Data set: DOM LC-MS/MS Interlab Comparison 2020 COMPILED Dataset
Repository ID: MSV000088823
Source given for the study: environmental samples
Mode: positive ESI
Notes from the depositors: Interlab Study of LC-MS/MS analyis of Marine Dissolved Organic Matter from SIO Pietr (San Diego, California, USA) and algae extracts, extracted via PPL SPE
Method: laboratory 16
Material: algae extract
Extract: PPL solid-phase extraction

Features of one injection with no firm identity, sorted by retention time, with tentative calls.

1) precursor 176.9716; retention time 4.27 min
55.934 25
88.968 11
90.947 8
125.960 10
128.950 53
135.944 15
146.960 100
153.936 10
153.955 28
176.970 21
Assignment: Reads as inorganic or metal-containing ion.

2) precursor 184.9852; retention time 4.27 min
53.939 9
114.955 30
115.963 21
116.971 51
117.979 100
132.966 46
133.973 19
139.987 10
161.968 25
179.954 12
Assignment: Reads as inorganic or metal-containing ion.

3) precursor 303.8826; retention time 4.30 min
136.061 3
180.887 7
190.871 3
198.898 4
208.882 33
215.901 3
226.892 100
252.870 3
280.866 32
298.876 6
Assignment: Reads as inorganic or metal-containing ion.

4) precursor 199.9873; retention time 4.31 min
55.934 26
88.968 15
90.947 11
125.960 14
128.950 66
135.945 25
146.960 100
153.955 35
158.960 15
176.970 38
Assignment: Reads as inorganic or metal-containing ion.

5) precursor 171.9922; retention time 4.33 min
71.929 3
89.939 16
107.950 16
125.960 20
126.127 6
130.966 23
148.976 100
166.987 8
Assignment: Reads as inorganic or metal-containing ion.

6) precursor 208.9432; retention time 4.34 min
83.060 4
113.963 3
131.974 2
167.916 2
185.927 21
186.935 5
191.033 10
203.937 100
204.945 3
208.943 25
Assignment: Reads as inorganic or metal-containing ion.

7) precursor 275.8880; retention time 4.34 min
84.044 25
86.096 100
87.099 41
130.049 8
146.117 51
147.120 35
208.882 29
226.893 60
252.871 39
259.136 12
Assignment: Reads as inorganic or metal-containing ion. This scan alone may not settle the call.

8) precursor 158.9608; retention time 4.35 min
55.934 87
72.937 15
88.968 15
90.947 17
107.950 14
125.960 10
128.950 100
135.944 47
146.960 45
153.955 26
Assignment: Reads as inorganic or metal-containing ion.
